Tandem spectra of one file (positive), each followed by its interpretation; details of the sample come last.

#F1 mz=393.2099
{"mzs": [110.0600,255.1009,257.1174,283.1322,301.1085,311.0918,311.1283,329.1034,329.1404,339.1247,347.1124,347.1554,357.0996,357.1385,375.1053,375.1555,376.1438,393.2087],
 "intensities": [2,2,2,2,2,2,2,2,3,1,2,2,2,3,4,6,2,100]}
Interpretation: Composition C16H34NaO9+; not identified further. Another ion of the same compound would help confirm this. Observed at 3.6 min.

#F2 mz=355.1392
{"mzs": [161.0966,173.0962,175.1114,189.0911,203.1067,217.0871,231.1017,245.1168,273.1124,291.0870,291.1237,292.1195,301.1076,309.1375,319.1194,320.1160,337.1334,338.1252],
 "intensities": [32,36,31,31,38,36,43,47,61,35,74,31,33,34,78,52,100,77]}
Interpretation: Likely formula C17H22O8 ([M+H]+, ion C17H23O8+). (p = 0.91). Observed at 3.7 min.
Peak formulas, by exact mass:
  161.0966 C11H13O+ (loss of C6H10O7)
  173.0962 C12H13O+ (loss of C5H10O7)
  175.1114 C12H15O+ (loss of C5H8O7)
  189.0911 C12H13O2+ (loss of C5H10O6)
  203.1067 C13H15O2+ (loss of C4H8O6)
  231.1017 C14H15O3+ (loss of C3H8O5)
  245.1168 C15H17O3+ (loss of C2H6O5)
  273.1124 C16H17O4+ (loss of CH6O4)
  291.0870 C15H15O6+ (loss of C2H8O2)
  291.1237 C16H19O5+ (loss of CH2O2 + H2O)
  301.1076 C17H17O5+ (loss of 3 H2O)

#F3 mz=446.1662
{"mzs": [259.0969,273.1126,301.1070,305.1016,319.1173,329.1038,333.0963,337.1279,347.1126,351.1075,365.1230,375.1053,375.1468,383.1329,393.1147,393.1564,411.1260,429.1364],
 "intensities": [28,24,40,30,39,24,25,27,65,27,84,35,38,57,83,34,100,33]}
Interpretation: Composition C19H28NO11+; not identified further. (p = 0.95). Observed at 3.7 min.
Peak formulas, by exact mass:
  273.1126 C16H17O4+ (loss of C3H11NO7)
  301.1070 C17H17O5+ (loss of C2H11NO6)
  305.1016 C16H17O6+ (loss of C3H11NO5)
  319.1173 C17H19O6+ (loss of C2H9NO5)
  333.0963 C17H17O7+ (loss of C2H11NO4)
  337.1279 C17H21O7+ (loss of C2H7NO4)
  347.1126 C18H19O7+ (loss of CH9NO4)
  351.1075 C17H19O8+ (loss of C2H9NO3)
  365.1230 C18H21O8+ (loss of CH7NO3)
  383.1329 C18H23O9+ (loss of CH5NO2)

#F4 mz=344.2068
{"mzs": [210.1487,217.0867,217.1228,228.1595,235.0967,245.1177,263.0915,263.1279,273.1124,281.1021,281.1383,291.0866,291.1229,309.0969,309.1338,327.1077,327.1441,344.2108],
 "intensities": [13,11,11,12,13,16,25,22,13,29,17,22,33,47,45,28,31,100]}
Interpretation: Likely calcium adduct ion: CaC12H33N4O3Na+. (p = 0.71). Observed at 3.7 min.

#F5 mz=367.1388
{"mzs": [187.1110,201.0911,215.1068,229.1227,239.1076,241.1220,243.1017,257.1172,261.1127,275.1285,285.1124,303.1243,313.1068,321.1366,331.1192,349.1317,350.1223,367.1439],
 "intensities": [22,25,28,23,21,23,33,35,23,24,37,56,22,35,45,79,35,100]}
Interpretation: Losses from the precursor: 3 H2O to 313.1068. Observed at 3.8 min.

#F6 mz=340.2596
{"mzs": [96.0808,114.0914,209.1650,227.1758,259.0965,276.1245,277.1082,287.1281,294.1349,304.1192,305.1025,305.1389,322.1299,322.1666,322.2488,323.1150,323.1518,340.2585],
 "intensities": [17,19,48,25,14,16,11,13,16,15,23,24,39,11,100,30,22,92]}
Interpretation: Composition C18H34N3O3+; not identified further. A better scan would help confirm this. Observed at 3.8 min.

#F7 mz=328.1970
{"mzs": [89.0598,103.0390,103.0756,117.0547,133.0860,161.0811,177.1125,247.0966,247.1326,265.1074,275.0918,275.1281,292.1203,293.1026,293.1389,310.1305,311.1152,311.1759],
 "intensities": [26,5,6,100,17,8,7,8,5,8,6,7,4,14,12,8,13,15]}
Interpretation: [M+NH4]+ of C13H26O8; a weak lead is COC(=O)COCCOCCOCCOCCOCCO or something close to it. (p = 0.52). Observed at 3.8 min.
Structure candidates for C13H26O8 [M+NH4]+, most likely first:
  COC(=O)COCCOCCOCCOCCOCCO (0.24)
  something else (0.76)
Peak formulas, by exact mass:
  89.0598 C4H9O2+
  103.0390 C4H7O3+
  103.0756 C5H11O2+
  117.0547 C5H9O3+
  133.0860 C6H13O3+ (loss of C7H17NO5)
  161.0811 C7H13O4+ (loss of C6H17NO4)
  177.1125 C8H17O4+ (loss of C5H13NO4)

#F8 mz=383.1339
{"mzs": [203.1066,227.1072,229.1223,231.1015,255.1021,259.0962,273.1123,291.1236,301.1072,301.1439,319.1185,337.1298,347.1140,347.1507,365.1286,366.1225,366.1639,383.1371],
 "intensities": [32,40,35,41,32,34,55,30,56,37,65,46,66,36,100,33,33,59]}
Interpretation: Losses from the precursor: 2 H2O to 347.1140, CH2O2 to 337.1298, CH2O2 + H2O to 319.1185. Observed at 3.8 min.

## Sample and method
Source given for the study: environmental samples
MS platform: Q Exactive
Preparation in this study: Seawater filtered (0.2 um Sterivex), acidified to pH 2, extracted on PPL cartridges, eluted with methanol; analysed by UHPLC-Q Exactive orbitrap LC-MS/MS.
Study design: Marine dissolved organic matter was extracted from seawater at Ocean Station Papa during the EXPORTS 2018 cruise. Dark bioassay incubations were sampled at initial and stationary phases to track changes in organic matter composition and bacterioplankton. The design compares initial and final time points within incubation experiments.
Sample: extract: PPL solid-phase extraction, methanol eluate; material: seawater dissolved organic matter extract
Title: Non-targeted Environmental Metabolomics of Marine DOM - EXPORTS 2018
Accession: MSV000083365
